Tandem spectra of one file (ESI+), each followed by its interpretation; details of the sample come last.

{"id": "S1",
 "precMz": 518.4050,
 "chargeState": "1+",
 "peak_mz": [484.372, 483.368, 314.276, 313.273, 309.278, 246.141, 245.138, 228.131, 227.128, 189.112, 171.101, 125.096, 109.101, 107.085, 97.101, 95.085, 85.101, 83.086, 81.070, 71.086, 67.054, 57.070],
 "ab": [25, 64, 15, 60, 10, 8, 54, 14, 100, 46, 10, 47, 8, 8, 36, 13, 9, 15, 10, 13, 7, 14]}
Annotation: Tentative composition C28H56NO7+. RT 342 s.
Fragment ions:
  483.368 C28H51O6+
  313.273 C19H37O3+
  309.278 C20H37O2+
  245.138 C12H21O5+
  227.128 C12H19O4+
  189.112 C9H17O4+
  171.101 C9H15O3+
  109.101 C8H13+
  107.085 C8H11+
  97.101 C7H13+
  95.085 C7H11+
  85.101 C6H13+
  83.086 C6H11+
  81.070 C6H9+
  71.086 C5H11+
  67.054 C5H7+
  57.070 C4H9+

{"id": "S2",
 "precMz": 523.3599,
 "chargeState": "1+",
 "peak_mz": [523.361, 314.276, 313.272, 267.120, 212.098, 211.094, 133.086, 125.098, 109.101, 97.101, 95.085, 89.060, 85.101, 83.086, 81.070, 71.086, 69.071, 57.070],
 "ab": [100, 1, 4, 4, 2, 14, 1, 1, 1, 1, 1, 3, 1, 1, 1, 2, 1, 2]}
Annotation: Tentative composition C28H52NaO7+. RT 341 s.
Fragment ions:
  523.361 C28H52NaO7+ precursor
  313.272 C19H37O3+
  267.120 C12H20NaO5+
  211.094 C9H16NaO4+
  109.101 C8H13+
  97.101 C7H13+
  95.085 C7H11+
  85.101 C6H13+
  83.086 C6H11+
  81.070 C6H9+
  71.086 C5H11+
  57.070 C4H9+

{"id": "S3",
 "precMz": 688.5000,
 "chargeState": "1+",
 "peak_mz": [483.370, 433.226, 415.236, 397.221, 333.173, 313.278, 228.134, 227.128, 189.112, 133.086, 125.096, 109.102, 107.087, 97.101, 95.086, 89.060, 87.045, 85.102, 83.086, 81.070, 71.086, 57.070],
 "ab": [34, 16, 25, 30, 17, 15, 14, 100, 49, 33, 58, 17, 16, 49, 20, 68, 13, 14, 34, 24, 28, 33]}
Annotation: Tentative composition C37H70NO10+. RT 348 s.
Fragment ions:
  483.370 C28H51O6+
  415.236 C21H35O8+
  227.128 C12H19O4+
  189.112 C9H17O4+
  109.102 C8H13+
  107.087 C8H11+
  97.101 C7H13+
  95.086 C7H11+
  87.045 C4H7O2+
  85.102 C6H13+
  83.086 C6H11+
  81.070 C6H9+
  71.086 C5H11+
  57.070 C4H9+

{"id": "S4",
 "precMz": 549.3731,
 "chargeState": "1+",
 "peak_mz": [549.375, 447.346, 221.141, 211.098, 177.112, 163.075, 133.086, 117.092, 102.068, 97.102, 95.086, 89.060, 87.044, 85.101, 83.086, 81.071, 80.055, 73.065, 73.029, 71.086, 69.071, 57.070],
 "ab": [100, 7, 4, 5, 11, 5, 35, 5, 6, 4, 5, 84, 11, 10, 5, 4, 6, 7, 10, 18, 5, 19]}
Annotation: Tentative composition C30H54NaO7+. RT 343 s.
Fragment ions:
  549.375 C30H54NaO7+ precursor
  211.098 C11H15O4+
  163.075 C10H11O2+
  117.092 C6H13O2+
  97.102 C7H13+
  95.086 C7H11+
  87.044 C4H7O2+
  85.101 C6H13+
  83.086 C6H11+
  81.071 C6H9+
  73.065 C4H9O+
  73.029 C3H5O2+
  71.086 C5H11+
  69.071 C5H9+
  57.070 C4H9+

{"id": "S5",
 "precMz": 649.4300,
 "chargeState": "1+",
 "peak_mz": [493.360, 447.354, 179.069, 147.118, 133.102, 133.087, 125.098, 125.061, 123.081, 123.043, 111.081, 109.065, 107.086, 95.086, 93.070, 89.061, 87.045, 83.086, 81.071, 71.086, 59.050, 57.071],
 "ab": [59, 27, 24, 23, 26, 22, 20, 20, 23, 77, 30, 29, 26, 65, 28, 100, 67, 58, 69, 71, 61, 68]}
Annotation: Fragments with one fitting formula: 147.118 C11H15+, 133.102 C10H13+, 125.061 C7H9O2+, 107.086 C8H11+, 95.086 C7H11+, 93.070 C7H9+, 89.061 C4H9O2+, 87.045 C4H7O2+, 83.086 C6H11+, 81.071 C6H9+, 71.086 C5H11+, 59.050 C3H7O+, 57.071 C4H9+. Possible markers: 89.061 (polyethylene glycol unit). RT 349 s.

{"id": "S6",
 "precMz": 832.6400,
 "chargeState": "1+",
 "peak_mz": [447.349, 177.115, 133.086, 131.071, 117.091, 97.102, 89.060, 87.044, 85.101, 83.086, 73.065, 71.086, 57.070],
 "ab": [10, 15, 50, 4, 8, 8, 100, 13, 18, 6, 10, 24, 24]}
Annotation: Tentatively CCCCCCCCCCCCCCCCOCCOCCOCCOCCOCCOCCOCCOCCOCCOCCOCCOCCOCCO or a related isomer (C42H86O14, [M+NH4]+). Confidence 0.55. RT 347 s.
Fragment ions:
  447.349 C28H47O4+
  133.086 C6H13O3+
  131.071 C6H11O3+
  117.091 C6H13O2+
  97.102 C7H13+
  89.060 C4H9O2+
  87.044 C4H7O2+
  85.101 C6H13+
  83.086 C6H11+
  73.065 C4H9O+
  71.086 C5H11+
  57.070 C4H9+
Chance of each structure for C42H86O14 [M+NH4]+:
  CCCCCCCCCCCCCCCCOCCOCCOCCOCCOCCOCCOCCOCCOCCOCCOCCOCCOCCO: 0.55
  not listed: 0.45

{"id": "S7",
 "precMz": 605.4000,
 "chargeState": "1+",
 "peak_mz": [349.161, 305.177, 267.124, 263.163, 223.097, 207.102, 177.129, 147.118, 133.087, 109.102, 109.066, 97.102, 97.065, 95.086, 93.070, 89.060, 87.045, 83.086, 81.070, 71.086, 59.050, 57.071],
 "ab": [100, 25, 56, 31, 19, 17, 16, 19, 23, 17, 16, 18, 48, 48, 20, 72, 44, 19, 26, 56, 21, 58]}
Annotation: Fragments with one fitting formula: 109.102 C8H13+, 109.066 C7H9O+, 97.102 C7H13+, 97.065 C6H9O+, 95.086 C7H11+, 93.070 C7H9+, 89.060 C4H9O2+, 87.045 C4H7O2+, 83.086 C6H11+, 81.070 C6H9+, 71.086 C5H11+, 59.050 C3H7O+, 57.071 C4H9+. Possible markers: 89.060 (polyethylene glycol unit). RT 348 s.

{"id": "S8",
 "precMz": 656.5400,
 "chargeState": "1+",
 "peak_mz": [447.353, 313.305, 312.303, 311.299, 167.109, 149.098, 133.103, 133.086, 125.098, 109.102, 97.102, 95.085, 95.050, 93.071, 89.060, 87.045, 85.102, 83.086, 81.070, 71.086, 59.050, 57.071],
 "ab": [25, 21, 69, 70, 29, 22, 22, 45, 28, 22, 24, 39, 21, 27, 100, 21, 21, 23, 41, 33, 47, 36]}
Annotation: Fragments with one fitting formula: 109.102 C8H13+, 97.102 C7H13+, 95.085 C7H11+, 95.050 C6H7O+, 93.071 C7H9+, 89.060 C4H9O2+, 87.045 C4H7O2+, 85.102 C6H13+, 83.086 C6H11+, 81.070 C6H9+, 71.086 C5H11+, 59.050 C3H7O+, 57.071 C4H9+. Possible markers: 89.060 (polyethylene glycol unit). RT 350 s.

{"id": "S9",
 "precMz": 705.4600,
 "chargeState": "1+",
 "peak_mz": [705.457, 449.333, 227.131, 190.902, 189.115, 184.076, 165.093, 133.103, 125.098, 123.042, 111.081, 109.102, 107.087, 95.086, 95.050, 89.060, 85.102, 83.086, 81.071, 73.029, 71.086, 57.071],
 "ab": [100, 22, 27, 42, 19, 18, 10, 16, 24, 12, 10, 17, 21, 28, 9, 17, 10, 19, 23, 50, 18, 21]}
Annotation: Fragments with one fitting formula: 111.081 C7H11O+, 109.102 C8H13+, 107.087 C8H11+, 95.086 C7H11+, 89.060 C4H9O2+, 85.102 C6H13+, 83.086 C6H11+, 81.071 C6H9+, 73.029 C3H5O2+, 71.086 C5H11+, 57.071 C4H9+. Possible markers: 89.060 (polyethylene glycol unit). RT 346 s.

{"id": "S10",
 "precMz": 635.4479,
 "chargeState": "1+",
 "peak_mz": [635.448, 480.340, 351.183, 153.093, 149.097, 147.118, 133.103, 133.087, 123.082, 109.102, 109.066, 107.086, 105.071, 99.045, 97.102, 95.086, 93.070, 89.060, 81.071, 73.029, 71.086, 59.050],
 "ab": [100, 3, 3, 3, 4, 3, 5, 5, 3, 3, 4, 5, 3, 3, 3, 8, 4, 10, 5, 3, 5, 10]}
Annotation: Fragments with one fitting formula: 149.097 C10H13O+, 147.118 C11H15+, 109.102 C8H13+, 109.066 C7H9O+, 107.086 C8H11+, 105.071 C8H9+, 99.045 C5H7O2+, 97.102 C7H13+, 95.086 C7H11+, 93.070 C7H9+, 89.060 C4H9O2+, 81.071 C6H9+, 73.029 C3H5O2+, 71.086 C5H11+, 59.050 C3H7O+. Possible markers: 89.060 (polyethylene glycol unit). RT 349 s.

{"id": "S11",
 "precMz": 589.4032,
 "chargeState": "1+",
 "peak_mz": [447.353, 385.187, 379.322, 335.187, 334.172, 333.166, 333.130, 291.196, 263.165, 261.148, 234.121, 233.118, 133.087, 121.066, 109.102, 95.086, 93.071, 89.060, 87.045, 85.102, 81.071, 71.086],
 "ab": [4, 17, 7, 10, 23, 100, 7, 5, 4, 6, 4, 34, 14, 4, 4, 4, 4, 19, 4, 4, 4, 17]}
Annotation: Tentative composition C33H58NaO7+. This scan alone may not settle the call. Confidence 0.70. RT 350 s.
Fragment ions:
  379.322 C24H43O3+
  335.187 C19H27O5+
  333.166 C17H26NaO5+
  333.130 C16H22NaO6+
  291.196 C18H27O3+
  263.165 C16H23O3+
  233.118 C14H17O3+
  95.086 C7H11+
  87.045 C4H7O2+
  71.086 C5H11+

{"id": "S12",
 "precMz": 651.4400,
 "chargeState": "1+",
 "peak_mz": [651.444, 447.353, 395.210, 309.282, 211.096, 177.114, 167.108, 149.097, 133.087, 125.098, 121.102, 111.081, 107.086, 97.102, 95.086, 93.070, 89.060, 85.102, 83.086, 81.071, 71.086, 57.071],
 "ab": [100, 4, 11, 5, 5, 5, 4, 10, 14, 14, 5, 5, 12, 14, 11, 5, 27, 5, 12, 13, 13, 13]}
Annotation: Tentative composition C35H64NaO9+. RT 348 s.
Fragment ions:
  651.444 C35H64NaO9+ precursor
  211.096 C11H15O4+
  121.102 C9H13+
  111.081 C7H11O+
  107.086 C8H11+
  97.102 C7H13+
  95.086 C7H11+
  93.070 C7H9+
  85.102 C6H13+
  83.086 C6H11+
  81.071 C6H9+
  71.086 C5H11+
  57.071 C4H9+

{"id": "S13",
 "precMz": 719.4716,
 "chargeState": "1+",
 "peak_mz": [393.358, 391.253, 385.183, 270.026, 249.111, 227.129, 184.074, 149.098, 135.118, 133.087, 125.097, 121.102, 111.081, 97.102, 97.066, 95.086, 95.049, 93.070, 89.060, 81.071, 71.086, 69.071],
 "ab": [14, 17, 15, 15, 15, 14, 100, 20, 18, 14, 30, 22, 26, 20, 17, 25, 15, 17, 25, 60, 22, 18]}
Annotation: Fragments with one fitting formula: 135.118 C10H15+, 121.102 C9H13+, 111.081 C7H11O+, 97.102 C7H13+, 97.066 C6H9O+, 95.086 C7H11+, 93.070 C7H9+, 89.060 C4H9O2+, 81.071 C6H9+, 71.086 C5H11+, 69.071 C5H9+. Possible markers: 89.060 (polyethylene glycol unit). RT 349 s.

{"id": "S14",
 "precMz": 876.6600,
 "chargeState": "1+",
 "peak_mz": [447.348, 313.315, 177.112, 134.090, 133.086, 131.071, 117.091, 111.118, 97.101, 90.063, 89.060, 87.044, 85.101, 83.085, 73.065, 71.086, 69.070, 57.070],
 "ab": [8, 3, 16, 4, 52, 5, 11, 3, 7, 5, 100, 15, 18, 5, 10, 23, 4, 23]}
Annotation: Tentatively CCCCCCCCCCCCCCCCOCCOCCOCCOCCOCCOCCOCCOCCOCCOCCOCCOCCOCCOCCO or a related isomer (C44H90O15, [M+NH4]+). Confidence 0.52. RT 347 s.
Fragment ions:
  447.348 C28H47O4+
  177.112 C8H17O4+
  133.086 C6H13O3+
  131.071 C6H11O3+
  117.091 C6H13O2+
  97.101 C7H13+
  89.060 C4H9O2+
  87.044 C4H7O2+
  85.101 C6H13+
  83.085 C6H11+
  73.065 C4H9O+
  71.086 C5H11+
  57.070 C4H9+
Chance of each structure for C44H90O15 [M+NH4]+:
  CCCCCCCCCCCCCCCCOCCOCCOCCOCCOCCOCCOCCOCCOCCOCCOCCOCCOCCOCCO: 0.43
  not listed: 0.57

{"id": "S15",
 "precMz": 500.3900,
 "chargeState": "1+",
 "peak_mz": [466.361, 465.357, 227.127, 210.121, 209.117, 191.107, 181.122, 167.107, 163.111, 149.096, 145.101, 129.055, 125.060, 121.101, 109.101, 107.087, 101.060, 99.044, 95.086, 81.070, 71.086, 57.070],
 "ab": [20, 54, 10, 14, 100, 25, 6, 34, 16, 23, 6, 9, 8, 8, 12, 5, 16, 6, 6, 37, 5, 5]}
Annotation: Likely formula C28H50O6 ([M+NH4]+, ion C28H54NO6+). This scan alone may not settle the call. Confidence 0.76. RT 347 s.
Fragment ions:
  465.357 C28H49O5+
  227.127 C12H19O4+
  209.117 C12H17O3+
  191.107 C12H15O2+
  181.122 C11H17O2+
  167.107 C10H15O2+
  163.111 C11H15O+
  149.096 C10H13O+
  145.101 C11H13+
  129.055 C6H9O3+
  125.060 C7H9O2+
  121.101 C9H13+
  109.101 C8H13+
  107.087 C8H11+
  101.060 C5H9O2+
  99.044 C5H7O2+
  95.086 C7H11+
  81.070 C6H9+
  71.086 C5H11+
  57.070 C4H9+

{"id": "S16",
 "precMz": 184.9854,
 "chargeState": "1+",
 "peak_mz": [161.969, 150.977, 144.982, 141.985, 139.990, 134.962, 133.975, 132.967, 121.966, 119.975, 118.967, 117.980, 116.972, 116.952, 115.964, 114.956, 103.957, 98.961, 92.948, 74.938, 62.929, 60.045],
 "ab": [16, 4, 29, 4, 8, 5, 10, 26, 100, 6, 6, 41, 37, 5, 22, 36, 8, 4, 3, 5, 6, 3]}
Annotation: Reads as inorganic or metal-containing ion. Confidence 0.80. RT 350 s.

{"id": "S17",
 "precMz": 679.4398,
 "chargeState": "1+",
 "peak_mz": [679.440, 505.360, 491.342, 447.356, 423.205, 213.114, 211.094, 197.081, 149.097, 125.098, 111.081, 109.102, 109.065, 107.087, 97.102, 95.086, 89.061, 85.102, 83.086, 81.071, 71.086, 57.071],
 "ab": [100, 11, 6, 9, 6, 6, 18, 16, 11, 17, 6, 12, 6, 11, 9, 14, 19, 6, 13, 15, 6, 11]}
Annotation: Tentative composition C36H64NaO10+. Confidence 0.61. RT 346 s.
Fragment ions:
  679.440 C36H64NaO10+ precursor
  213.114 C11H17O4+
  211.094 C9H16NaO4+
  197.081 C10H13O4+
  111.081 C7H11O+
  109.065 C7H9O+
  107.087 C8H11+
  97.102 C7H13+
  95.086 C7H11+
  85.102 C6H13+
  83.086 C6H11+
  81.071 C6H9+
  71.086 C5H11+
  57.071 C4H9+

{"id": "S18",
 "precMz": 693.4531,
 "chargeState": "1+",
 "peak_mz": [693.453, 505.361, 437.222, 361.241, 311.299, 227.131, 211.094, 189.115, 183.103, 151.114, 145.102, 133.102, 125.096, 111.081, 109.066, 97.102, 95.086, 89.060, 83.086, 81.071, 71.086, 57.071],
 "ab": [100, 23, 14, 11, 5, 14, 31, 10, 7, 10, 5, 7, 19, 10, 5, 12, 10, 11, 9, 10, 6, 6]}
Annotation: Tentative composition C37H66NaO10+. RT 348 s.
Fragment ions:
  693.453 C37H66NaO10+ precursor
  211.094 C9H16NaO4+
  183.103 C10H15O3+
  145.102 C11H13+
  133.102 C10H13+
  111.081 C7H11O+
  109.066 C7H9O+
  97.102 C7H13+
  95.086 C7H11+
  83.086 C6H11+
  81.071 C6H9+
  71.086 C5H11+
  57.071 C4H9+

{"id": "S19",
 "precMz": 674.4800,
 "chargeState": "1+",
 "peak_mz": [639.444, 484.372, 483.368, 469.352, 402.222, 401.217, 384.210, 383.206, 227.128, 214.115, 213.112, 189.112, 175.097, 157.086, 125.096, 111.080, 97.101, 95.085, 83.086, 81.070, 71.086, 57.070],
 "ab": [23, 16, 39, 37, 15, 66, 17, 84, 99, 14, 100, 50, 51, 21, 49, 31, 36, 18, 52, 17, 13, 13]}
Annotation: Tentative composition C36H68NO10+. RT 345 s.
Fragment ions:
  639.444 C36H63O9+
  483.368 C28H51O6+
  469.352 C27H49O6+
  401.217 C20H33O8+
  227.128 C12H19O4+
  213.112 C11H17O4+
  189.112 C9H17O4+
  175.097 C8H15O4+
  157.086 C8H13O3+
  111.080 C7H11O+
  97.101 C7H13+
  95.085 C7H11+
  83.086 C6H11+
  81.070 C6H9+
  71.086 C5H11+
  57.070 C4H9+

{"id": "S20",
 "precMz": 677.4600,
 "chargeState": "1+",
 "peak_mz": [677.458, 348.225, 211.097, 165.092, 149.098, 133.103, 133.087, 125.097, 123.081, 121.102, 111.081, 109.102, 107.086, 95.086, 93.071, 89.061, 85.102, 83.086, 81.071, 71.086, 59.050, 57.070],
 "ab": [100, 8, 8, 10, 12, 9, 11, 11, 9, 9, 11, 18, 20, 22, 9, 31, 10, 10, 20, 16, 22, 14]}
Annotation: Fragments with one fitting formula: 121.102 C9H13+, 111.081 C7H11O+, 109.102 C8H13+, 107.086 C8H11+, 95.086 C7H11+, 93.071 C7H9+, 89.061 C4H9O2+, 85.102 C6H13+, 83.086 C6H11+, 81.071 C6H9+, 71.086 C5H11+, 59.050 C3H7O+, 57.070 C4H9+. Possible markers: 89.061 (polyethylene glycol unit). RT 348 s.

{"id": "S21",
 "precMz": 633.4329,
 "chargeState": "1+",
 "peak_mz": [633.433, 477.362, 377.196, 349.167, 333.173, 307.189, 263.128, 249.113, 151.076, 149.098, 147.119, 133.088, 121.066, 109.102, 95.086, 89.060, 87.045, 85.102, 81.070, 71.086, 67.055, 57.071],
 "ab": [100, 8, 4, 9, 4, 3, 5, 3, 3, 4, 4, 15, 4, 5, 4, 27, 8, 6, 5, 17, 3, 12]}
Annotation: Tentative composition C35H62NaO8+. This ion alone may not settle the call. Confidence 0.62. RT 350 s.
Fragment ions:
  633.433 C35H62NaO8+ precursor
  377.196 C19H30NaO6+
  263.128 C15H19O4+
  249.113 C14H17O4+
  151.076 C9H11O2+
  121.066 C8H9O+
  109.102 C8H13+
  95.086 C7H11+
  87.045 C4H7O2+
  85.102 C6H13+
  81.070 C6H9+
  71.086 C5H11+
  67.055 C5H7+
  57.071 C4H9+

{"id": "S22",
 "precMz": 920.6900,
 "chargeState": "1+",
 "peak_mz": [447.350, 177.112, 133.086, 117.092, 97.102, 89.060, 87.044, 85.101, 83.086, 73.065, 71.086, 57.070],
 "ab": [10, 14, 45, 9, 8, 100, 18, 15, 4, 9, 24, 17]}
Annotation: [M+NH4]+ of C46H94O16; probably CCCCCCCCCCCCCCCCOCCOCCOCCOCCOCCOCCOCCOCCOCCOCCOCCOCCOCCOCCOCCO or a near isomer. Confidence 0.72. RT 347 s.
Fragment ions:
  177.112 C8H17O4+
  133.086 C6H13O3+
  117.092 C6H13O2+
  97.102 C7H13+
  89.060 C4H9O2+
  87.044 C4H7O2+
  85.101 C6H13+
  73.065 C4H9O+
  71.086 C5H11+
  57.070 C4H9+
Chance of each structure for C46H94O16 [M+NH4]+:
  CCCCCCCCCCCCCCCCOCCOCCOCCOCCOCCOCCOCCOCCOCCOCCOCCOCCOCCOCCOCCO: 0.72
  not listed: 0.28

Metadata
Sample origin: Homo sapiens
Mass spectrometer: Q Exactive
Preparation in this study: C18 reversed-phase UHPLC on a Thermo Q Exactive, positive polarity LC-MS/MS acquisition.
Method: C18 RP-UHPLC, positive mode, Q Exactive
Material: feces
Study: ONR HumanStudy
